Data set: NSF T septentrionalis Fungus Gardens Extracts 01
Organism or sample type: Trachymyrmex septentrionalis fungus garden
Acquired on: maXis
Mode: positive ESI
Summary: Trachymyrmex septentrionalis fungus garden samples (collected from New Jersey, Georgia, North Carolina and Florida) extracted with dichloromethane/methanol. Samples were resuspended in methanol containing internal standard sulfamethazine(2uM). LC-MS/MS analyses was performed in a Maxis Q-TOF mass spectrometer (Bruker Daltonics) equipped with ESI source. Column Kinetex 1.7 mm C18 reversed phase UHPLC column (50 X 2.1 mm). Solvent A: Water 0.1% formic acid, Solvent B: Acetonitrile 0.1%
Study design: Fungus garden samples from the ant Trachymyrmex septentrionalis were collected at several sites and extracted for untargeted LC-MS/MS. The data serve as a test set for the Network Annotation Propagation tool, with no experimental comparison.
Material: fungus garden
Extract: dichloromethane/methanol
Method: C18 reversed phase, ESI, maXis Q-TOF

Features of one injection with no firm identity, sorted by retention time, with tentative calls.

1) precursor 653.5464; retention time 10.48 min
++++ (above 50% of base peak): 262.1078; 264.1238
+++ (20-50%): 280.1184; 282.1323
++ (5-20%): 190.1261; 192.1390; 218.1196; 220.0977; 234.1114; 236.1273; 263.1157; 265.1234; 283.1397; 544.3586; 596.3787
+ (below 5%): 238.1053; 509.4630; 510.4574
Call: Tentative composition C38H73N2O6+. Another ion of the same compound would help confirm this.
Fragment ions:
  192.1390: C12H18NO+
  220.0977: C12H14NO3+
  234.1114: C13H16NO3+
  236.1273: C13H18NO3+
  262.1078: C14H16NO4+
  264.1238: C14H18NO4+
  265.1234: C18H17O2+
  280.1184: C14H18NO5+
  282.1323: C14H20NO5+

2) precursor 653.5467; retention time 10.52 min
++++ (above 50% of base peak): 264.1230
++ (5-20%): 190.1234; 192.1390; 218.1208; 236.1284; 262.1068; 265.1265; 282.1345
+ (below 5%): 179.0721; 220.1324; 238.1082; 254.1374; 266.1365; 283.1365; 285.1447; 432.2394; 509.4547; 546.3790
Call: Tentative composition C38H73N2O6+. Another ion of the same compound would help confirm this.
Fragment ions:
  190.1234: C12H16NO+
  192.1390: C12H18NO+
  236.1284: C13H18NO3+
  262.1068: C14H16NO4+
  264.1230: C14H18NO4+
  282.1345: C14H20NO5+

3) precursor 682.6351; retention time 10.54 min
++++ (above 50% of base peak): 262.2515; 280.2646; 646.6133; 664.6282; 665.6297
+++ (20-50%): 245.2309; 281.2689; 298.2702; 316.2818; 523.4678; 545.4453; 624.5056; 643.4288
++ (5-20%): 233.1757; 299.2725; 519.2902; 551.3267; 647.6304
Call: Tentatively the lipid Cer 42:1;O4 (C42H83NO5, [M+H]+).

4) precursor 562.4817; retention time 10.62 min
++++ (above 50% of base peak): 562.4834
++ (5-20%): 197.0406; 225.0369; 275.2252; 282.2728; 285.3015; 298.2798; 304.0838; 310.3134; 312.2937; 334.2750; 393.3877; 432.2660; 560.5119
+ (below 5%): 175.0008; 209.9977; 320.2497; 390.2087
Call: Tentative composition C33H65NNaO4+. Another ion of the same compound would help confirm this.

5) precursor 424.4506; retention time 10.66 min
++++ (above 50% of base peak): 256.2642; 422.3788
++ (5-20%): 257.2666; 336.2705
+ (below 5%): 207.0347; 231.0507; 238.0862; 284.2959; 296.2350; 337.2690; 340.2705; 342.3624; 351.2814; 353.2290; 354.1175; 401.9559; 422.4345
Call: Likely formula C28H57NO ([M+H]+, ion C28H58NO+).
Fragment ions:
  256.2642: C16H34NO+
Structure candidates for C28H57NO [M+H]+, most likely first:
  21% N-dodecylhexadecanamide, CCCCCCCCCCCCCCCC(=O)NCCCCCCCCCCCC
  79% other

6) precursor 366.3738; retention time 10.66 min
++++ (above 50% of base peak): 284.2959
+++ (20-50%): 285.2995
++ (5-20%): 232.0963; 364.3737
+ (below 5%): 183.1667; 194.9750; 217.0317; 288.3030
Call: Likely formula C24H47NO ([M+H]+, ion C24H48NO+). This scan alone may not settle the call.
Fragment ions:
  284.2959: C18H38NO+ loss of C6H10
Structure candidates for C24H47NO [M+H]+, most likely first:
  23% N-cyclohexyloctadecanamide, CCCCCCCCCCCCCCCCCC(=O)NC1CCCCC1
  77% other

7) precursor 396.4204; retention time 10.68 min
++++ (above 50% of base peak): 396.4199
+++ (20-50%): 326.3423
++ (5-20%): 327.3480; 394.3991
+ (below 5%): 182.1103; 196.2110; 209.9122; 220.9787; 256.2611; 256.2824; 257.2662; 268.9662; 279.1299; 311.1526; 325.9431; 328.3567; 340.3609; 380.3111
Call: Tentative composition C26H54NO+. This scan alone may not settle the call.
Fragment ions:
  326.3423: C21H44NO+ loss of C5H10
  328.3567: C21H46NO+ loss of C5H8
  396.4199: C26H54NO+ precursor
Structure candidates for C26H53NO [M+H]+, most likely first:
  21% N-(2-methylpropyl)docosanamide, CCCCCCCCCCCCCCCCCCCCCC(=O)NCC(C)C
  12% N-butyldocosanamide, CCCCCCCCCCCCCCCCCCCCCC(=O)NCCCC
  4% N-tert-butyldocosanamide, CCCCCCCCCCCCCCCCCCCCCC(=O)NC(C)(C)C
  63% other

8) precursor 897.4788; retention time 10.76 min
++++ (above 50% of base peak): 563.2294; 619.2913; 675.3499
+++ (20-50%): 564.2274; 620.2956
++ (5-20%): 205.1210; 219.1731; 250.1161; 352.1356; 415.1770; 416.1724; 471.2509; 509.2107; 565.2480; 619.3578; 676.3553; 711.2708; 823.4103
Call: Tentative composition C53H69O12+.
Fragment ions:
  219.1731: C15H23O+
  471.2509: C31H35O4+
  563.2294: C32H35O9+
  619.2913: C36H43O9+
  675.3499: C40H51O9+
Structure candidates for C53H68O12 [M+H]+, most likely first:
  14% CC(C)(C)c1cc(CCC(=O)OCC(COC(=O)CCc2ccc(O)cc2)(COC(=O)CCc2ccc(O)cc2)COC(=O)CCc2cc(C(C)(C)C)c(O)c(C(C)(C)C)c2)ccc1O (in silico)
  86% other

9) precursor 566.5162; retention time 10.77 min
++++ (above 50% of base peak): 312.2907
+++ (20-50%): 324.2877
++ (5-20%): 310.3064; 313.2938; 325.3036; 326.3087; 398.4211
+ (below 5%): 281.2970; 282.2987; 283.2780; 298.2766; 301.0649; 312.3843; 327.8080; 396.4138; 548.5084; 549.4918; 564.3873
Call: Formula candidates: C35H68NO4+ (score 0.16, explains 23%). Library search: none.

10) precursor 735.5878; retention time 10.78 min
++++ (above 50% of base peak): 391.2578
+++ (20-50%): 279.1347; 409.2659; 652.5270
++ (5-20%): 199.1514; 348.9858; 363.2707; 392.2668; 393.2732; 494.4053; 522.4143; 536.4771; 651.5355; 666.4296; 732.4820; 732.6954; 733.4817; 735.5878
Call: Tentative composition C43H79N2O7+.
Fragment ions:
  279.1347: C14H19N2O4+
  391.2578: C22H35N2O4+
  392.2668: C22H36N2O4+•
  393.2732: C22H37N2O4+
  494.4053: C26H56NO7+
  522.4143: C31H56NO5+
  735.5878: C43H79N2O7+ precursor

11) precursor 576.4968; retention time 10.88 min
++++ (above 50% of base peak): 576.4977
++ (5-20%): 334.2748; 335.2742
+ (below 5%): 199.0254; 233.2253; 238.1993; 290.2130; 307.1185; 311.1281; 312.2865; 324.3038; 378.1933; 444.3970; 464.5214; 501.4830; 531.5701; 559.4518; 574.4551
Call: Formula candidates: C36H66NO4+ (score 0.24, explains 36%). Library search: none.

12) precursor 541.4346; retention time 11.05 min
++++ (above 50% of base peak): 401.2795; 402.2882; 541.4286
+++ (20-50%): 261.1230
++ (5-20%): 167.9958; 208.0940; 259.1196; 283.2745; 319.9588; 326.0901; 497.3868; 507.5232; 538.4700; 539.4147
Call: Formula candidates: C34H57N2O3+ (score 0.10, explains 58%). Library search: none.

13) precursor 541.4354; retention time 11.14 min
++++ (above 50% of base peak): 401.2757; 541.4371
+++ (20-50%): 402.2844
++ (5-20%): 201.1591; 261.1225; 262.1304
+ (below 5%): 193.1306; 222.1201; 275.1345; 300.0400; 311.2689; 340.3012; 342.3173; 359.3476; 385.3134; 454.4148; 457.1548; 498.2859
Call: Tentative composition C30H63NaO4P+. This scan alone may not settle the call.

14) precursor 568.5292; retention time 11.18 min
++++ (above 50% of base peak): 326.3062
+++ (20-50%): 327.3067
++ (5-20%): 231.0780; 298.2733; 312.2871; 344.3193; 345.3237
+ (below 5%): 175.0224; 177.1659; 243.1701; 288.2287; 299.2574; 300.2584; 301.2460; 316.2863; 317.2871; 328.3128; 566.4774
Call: Formula candidates: C35H70NO4+ (score 0.80, explains 37%). If right, neutral C35H69NO4, [M+H]+. If C35H70NO4+: fragments: 326.3062 C20H40NO2+, 298.2733 C18H36NO2+. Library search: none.

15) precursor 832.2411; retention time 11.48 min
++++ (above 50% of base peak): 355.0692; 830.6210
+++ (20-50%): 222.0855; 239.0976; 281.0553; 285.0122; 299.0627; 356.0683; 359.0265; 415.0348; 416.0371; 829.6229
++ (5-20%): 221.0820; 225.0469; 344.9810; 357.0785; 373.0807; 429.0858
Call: Reads as siloxane background ion.
